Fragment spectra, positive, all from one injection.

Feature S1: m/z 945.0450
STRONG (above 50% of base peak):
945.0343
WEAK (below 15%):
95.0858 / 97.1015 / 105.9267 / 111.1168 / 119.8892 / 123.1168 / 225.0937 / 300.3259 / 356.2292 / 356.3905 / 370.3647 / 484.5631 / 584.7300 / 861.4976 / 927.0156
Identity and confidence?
Small ions: 123.1168 C9H15+, 111.1168 C8H15+, 97.1015 C7H13+, 95.0858 C7H11+. Formula: undetermined. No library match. Eluted at 75.5 min.

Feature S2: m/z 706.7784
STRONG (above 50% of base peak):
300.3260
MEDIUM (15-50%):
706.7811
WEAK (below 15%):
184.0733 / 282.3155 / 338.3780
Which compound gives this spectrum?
Ranked ion formulas (unconfirmed): C48H100NO+, score 0.58. Assuming C48H100NO+: assigned ions: 338.3780 C23H48N+, 300.3260 C19H42NO+. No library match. Eluted at 75.6 min.

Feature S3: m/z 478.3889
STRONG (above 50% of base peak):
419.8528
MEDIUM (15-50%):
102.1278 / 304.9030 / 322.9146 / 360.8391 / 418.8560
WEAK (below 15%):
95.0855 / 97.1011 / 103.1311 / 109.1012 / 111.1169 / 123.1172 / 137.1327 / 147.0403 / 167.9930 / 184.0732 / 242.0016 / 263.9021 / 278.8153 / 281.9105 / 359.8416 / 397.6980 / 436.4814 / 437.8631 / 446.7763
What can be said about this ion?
Small ions: 137.1327 C10H17+, 123.1172 C9H15+, 111.1169 C8H15+, 109.1012 C8H13+, 102.1278 C6H16N+. Formula: undetermined. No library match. Eluted at 75.8 min.

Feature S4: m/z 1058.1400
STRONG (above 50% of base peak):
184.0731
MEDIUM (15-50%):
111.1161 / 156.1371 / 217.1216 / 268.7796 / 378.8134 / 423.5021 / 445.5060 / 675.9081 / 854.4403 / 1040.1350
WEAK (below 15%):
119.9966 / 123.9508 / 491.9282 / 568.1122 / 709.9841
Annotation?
Precursor loses H2O to 1040.1350. Small ions: 111.1161 C8H15+. Formula: undetermined. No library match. Eluted at 75.9 min.

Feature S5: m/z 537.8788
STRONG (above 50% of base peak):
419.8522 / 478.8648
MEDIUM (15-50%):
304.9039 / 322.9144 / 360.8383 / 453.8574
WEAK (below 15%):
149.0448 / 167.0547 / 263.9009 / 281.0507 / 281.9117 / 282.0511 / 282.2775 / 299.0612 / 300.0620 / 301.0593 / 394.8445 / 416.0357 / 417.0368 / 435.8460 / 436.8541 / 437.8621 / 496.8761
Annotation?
Likely inorganic or metal-containing ion. Eluted at 76.0 min.

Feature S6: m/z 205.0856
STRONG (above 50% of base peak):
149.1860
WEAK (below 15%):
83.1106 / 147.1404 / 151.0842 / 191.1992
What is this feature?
Tentative composition C12H13O3+. Much of the strong signal is not assigned to this ion. Eluted at 76.1 min.

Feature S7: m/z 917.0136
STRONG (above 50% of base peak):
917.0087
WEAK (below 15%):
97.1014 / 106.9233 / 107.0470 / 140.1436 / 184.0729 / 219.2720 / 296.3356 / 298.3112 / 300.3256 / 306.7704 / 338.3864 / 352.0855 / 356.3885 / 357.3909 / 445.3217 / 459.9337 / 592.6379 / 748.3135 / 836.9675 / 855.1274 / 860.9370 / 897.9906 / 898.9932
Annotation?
Small ions: 140.1436 C9H18N+, 97.1014 C7H13+. Formula: undetermined. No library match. Eluted at 76.2 min.

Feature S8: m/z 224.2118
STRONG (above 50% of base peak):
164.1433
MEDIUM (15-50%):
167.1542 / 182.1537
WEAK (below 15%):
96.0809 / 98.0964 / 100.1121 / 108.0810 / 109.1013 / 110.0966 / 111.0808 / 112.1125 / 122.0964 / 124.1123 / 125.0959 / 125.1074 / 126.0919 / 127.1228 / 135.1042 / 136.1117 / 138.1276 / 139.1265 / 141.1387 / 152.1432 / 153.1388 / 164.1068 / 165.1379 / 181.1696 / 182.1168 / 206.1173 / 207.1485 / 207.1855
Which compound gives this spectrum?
Likely formula C13H25N3 ([M+H]+, ion C13H26N3+). Eluted at 76.2 min.
Peaks:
98.0964 C6H12N+
100.1121 C6H14N+
108.0810 C7H10N+
110.0966 C7H12N+
112.1125 C7H14N+
122.0964 C8H12N+
124.1123 C8H14N+
125.1074 C7H13N2+ loss of C6H13N
138.1276 C9H16N+ loss of C4H10N2
153.1388 C9H17N2+ loss of C4H9N
164.1433 C11H18N+ loss of C2H8N2
165.1379 C10H17N2+ loss of C3H9N
167.1542 C10H19N2+ loss of C3H7N
181.1696 C11H21N2+ loss of C2H5N
207.1855 C13H23N2+ loss of NH3
Structure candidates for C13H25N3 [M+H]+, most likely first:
CC(C)C1N2CC3(C)CN1CC(C)(C2)C3N, p=0.11
none of these, p=0.89

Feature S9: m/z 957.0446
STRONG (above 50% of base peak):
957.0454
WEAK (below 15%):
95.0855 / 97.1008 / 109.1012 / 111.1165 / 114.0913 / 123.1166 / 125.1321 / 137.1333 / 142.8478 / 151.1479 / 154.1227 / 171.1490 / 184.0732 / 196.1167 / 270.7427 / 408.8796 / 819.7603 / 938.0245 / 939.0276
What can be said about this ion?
Small ions: 151.1479 C11H19+, 137.1333 C10H17+, 125.1321 C9H17+, 123.1166 C9H15+, 111.1165 C8H15+, 109.1012 C8H13+, 97.1008 C7H13+, 95.0855 C7H11+. Formula: undetermined. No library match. Eluted at 76.3 min.

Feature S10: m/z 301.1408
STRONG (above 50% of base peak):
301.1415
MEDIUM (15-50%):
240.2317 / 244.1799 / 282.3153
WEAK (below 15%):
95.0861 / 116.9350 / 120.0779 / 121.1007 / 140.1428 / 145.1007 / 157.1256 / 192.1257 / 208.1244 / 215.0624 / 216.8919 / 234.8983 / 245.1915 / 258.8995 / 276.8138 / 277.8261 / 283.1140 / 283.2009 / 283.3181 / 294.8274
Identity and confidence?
Small ions: 145.1007 C11H13+, 140.1428 C9H18N+, 121.1007 C9H13+, 95.0861 C7H11+. Formula: undetermined. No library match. Eluted at 76.4 min.

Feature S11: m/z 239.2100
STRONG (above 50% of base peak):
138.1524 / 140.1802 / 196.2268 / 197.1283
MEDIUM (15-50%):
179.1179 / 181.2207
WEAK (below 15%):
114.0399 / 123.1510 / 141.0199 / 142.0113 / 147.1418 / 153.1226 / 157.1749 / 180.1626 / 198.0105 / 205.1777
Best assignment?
The ion is C14H27N2O+. A better scan would help confirm this. Much of the strong signal is not assigned to this ion. Eluted at 76.4 min.

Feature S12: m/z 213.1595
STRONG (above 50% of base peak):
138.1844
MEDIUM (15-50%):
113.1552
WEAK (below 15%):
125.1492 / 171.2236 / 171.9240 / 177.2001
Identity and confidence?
The ion is C11H21N2O2+. A better scan would help confirm this. Much of the strong signal is not assigned to this ion. Eluted at 76.8 min.

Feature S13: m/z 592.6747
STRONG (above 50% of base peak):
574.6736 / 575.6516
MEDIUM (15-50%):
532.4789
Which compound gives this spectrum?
Tentative composition C41H86N+. Eluted at 76.8 min.

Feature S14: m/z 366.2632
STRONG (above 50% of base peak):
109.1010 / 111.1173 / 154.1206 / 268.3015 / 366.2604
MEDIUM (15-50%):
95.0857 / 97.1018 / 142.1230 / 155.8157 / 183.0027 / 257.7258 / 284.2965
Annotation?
Tentative composition C21H36NO4+. A better scan would help confirm this. Eluted at 76.9 min.
Peaks:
95.0857 C7H11+
97.1018 C7H13+
109.1010 C8H13+
111.1173 C8H15+
366.2604 C21H36NO4+ (precursor)

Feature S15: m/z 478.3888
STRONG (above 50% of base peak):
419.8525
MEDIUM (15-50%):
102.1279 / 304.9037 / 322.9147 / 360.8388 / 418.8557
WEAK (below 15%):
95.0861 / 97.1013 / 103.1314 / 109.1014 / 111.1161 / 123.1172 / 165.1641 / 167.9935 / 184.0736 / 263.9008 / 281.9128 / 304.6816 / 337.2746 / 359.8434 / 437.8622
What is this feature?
Small ions: 123.1172 C9H15+, 109.1014 C8H13+, 102.1279 C6H16N+. Formula: undetermined. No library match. Eluted at 76.9 min.

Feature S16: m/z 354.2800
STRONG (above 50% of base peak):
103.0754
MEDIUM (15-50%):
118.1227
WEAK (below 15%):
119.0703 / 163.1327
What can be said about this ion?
Small ions: 163.1327 C8H19O3+, 119.0703 C5H11O3+, 118.1227 C6H16NO+. Formula: undetermined. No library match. Eluted at 77.0 min.

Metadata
Species: Homo sapiens
Acquired on: LTQ Orbitrap Velos
Treatment: icMERS-CoV infection
Time: 36 h
Material: primary human airway epithelial cells
Method: lipidomics LC-MS/MS positive mode, HSS T3 column, LTQ Orbitrap Velos
Data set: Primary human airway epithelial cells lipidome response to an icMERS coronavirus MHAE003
